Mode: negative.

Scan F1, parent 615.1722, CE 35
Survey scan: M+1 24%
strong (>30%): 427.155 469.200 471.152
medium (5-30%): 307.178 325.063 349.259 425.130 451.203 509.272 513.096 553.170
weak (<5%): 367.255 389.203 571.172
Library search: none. Ranked ion formulas (unconfirmed): C22H37N2O14P2- 0.22. RT 57.3 min.

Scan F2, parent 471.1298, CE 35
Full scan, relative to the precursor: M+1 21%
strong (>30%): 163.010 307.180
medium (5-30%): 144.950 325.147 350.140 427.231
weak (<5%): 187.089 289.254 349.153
The ion is C24H23O10-. A better scan would help confirm this. Some main peaks are unassigned, so the spectrum may be mixed. RT 57.3 min.

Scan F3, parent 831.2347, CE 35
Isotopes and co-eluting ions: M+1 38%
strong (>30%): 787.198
Best ion formula, uncertain: C39H43O20-. A better scan would help confirm this. Some main peaks are unassigned, so the spectrum may be mixed. RT 57.4 min.

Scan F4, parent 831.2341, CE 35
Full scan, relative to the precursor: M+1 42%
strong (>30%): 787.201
Best ion formula, uncertain: C39H43O20-. A better scan would help confirm this. Some main peaks are unassigned, so the spectrum may be mixed. RT 57.4 min.

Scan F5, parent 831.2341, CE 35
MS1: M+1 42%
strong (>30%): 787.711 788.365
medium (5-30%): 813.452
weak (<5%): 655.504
Best ion formula, uncertain: C39H43O20-. A better scan would help confirm this. Some main peaks are unassigned, so the spectrum may be mixed. RT 57.5 min.

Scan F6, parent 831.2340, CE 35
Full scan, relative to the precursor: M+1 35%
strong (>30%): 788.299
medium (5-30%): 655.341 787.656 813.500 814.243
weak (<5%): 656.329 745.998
Best ion formula, uncertain: C39H43O20-. A better scan would help confirm this. Some main peaks are unassigned, so the spectrum may be mixed. RT 57.5 min.

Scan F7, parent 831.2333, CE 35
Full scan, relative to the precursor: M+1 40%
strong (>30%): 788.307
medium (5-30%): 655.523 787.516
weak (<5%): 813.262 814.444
Best ion formula, uncertain: C39H43O20-. A better scan would help confirm this. Some main peaks are unassigned, so the spectrum may be mixed. RT 57.5 min.

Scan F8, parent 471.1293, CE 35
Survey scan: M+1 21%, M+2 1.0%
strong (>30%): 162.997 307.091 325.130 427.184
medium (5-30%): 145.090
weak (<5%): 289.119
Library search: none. Ranked ion formulas (unconfirmed): C26H20FN4O2S- 0.30. RT 57.7 min.

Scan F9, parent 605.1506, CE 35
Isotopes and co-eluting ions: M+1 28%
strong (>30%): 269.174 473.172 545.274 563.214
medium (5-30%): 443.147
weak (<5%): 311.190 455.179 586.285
Best ion formula, uncertain: C28H29O15-. A better scan would help confirm this. Some main peaks are unassigned, so the spectrum may be mixed. RT 57.9 min.

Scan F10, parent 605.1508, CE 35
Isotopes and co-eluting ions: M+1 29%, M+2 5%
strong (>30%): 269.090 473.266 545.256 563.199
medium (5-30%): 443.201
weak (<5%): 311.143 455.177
Best ion formula, uncertain: C28H29O15-. A better scan would help confirm this. Some main peaks are unassigned, so the spectrum may be mixed. RT 57.9 min.

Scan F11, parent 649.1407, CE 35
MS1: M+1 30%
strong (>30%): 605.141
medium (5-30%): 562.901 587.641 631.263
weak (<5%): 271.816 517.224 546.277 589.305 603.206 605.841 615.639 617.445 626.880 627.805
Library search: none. Ranked ion formulas (unconfirmed): C21H35N2O17P2- 0.38. RT 58.2 min.

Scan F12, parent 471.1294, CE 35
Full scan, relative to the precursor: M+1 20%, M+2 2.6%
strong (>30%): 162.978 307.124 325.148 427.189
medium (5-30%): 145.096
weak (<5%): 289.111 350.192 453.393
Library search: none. Ranked ion formulas (unconfirmed): C27H24N2O2PS- 0.15. RT 58.3 min.

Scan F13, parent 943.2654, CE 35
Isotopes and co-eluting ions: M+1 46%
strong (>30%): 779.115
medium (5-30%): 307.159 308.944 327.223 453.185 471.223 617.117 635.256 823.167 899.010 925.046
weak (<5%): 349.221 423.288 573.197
Best ion formula, uncertain: C48H47O20-. A better scan would help confirm this. RT 58.5 min.

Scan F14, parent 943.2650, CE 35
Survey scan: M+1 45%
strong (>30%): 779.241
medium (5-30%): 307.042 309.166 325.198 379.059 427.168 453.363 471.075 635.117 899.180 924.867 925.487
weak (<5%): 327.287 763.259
Best ion formula, uncertain: C48H47O20-. A better scan would help confirm this. RT 58.6 min.

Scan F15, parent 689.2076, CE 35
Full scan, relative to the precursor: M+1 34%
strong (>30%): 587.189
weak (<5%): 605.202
Best ion formula, uncertain: C33H37O16-. A better scan would help confirm this. Some main peaks are unassigned, so the spectrum may be mixed. RT 58.6 min.

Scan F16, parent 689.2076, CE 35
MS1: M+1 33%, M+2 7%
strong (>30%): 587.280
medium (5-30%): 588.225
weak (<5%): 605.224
Best ion formula, uncertain: C33H37O16-. A better scan would help confirm this. Some main peaks are unassigned, so the spectrum may be mixed. RT 58.7 min.

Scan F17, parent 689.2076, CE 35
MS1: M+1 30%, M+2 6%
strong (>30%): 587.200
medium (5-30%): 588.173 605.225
Best ion formula, uncertain: C33H37O16-. A better scan would help confirm this. RT 58.7 min.

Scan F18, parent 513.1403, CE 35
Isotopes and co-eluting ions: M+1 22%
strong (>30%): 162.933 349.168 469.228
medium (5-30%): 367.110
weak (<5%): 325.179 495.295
The ion is C26H25O11-. A better scan would help confirm this. Some main peaks are unassigned, so the spectrum may be mixed. RT 58.8 min.

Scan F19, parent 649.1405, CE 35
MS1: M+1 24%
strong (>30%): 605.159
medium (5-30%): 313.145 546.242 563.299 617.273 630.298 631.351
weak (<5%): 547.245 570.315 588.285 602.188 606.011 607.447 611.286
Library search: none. Ranked ion formulas (unconfirmed): C22H34O20P- 0.10. RT 58.8 min.

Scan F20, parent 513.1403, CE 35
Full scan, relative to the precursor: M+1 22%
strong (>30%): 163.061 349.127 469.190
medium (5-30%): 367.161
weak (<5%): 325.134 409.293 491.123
The ion is C26H25O11-. A better scan would help confirm this. RT 58.9 min.

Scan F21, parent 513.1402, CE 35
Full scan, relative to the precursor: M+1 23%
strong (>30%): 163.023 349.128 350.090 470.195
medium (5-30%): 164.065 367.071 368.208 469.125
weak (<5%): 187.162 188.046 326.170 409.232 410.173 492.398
The ion is C26H25O11-. A better scan would help confirm this. Some main peaks are unassigned, so the spectrum may be mixed. RT 59.0 min.

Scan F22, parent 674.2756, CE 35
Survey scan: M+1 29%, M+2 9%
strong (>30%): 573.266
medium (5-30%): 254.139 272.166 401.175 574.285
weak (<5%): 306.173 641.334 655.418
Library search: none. Ranked ion formulas (unconfirmed): C33H44N3O10S- 0.26. RT 59.0 min.

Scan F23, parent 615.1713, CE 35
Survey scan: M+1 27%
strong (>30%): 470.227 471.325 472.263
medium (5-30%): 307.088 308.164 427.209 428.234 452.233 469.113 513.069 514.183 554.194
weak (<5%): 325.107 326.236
Best ion formula, uncertain: C30H31O14-. Some main peaks are unassigned, so the spectrum may be mixed. RT 59.1 min.

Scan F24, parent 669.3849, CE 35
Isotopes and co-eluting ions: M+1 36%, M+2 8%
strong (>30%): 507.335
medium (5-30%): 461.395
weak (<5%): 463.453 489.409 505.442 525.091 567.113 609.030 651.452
Best ion formula, uncertain: C35H57O12-. A better scan would help confirm this. RT 59.2 min.

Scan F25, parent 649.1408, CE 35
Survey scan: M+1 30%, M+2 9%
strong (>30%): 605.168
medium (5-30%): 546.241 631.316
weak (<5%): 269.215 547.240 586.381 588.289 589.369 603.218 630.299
Best ion formula, uncertain: C29H29O17-. A better scan would help confirm this. Some main peaks are unassigned, so the spectrum may be mixed. RT 59.6 min.

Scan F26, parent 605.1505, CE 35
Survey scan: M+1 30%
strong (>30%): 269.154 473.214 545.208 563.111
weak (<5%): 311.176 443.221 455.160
The ion is C28H29O15-. A better scan would help confirm this. Some main peaks are unassigned, so the spectrum may be mixed. RT 59.9 min.

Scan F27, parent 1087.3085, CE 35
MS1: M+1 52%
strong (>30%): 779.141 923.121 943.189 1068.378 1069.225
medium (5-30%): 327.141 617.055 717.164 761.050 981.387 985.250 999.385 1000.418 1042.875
Best ion formula, uncertain: C54H55O24-. Some main peaks are unassigned, so the spectrum may be mixed. RT 59.9 min.

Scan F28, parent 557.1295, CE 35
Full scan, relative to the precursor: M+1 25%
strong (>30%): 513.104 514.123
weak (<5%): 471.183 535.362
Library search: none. Ranked ion formulas (unconfirmed): C19H31N2O13P2- 0.12. Mass differences fit HNCO to 514.123. RT 60.1 min.

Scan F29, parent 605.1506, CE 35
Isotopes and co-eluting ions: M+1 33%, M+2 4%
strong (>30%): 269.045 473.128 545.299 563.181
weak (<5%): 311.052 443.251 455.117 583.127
Best ion formula, uncertain: C28H29O15-. (p = 0.65). RT 60.4 min.
Annotated peaks: 473.128 C20H25O13- (loss of C8H4O2); 269.045 C15H9O5-
Possible structures for C28H30O15 [M-H]- (probability): CC(=O)OCC1OC(Oc2cc3c(c(O)c2C)C(=O)c2ccc(O)cc2C3=O)C(OC2OCC(O)C(O)C2O)C(O)C1O (0.19); CC(=O)Oc1cc(OC2OC(CO)C(OC3OCC(O)(CO)C3O)C(O)C2O)cc2oc(-c3ccc(O)cc3)cc(=O)c12 (0.05); CC(=O)OC1C(Oc2cc(O)c3c(=O)cc(-c4ccc(O)cc4)oc3c2)OC(COC2OCC(O)(CO)C2O)C(O)C1O (0.05); 6''-Acetylapiin, CC(=O)OCC1OC(Oc2cc(O)c3c(=O)cc(-c4ccc(O)cc4)oc3c2)C(OC2OCC(O)(CO)C2O)C(O)C1O (0.04); other (0.67)

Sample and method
Listed for the study as a whole: Petroselinum crispum, blank sample
Acquired on: LTQ-FT (Thermo Fisher Scientific)
Sample: organism: Petroselinum crispum; cultivar: Paramount; tissue: shoot; treatment: greenhouse grown
Dataset: LC-MS analysis of parsley
Accession: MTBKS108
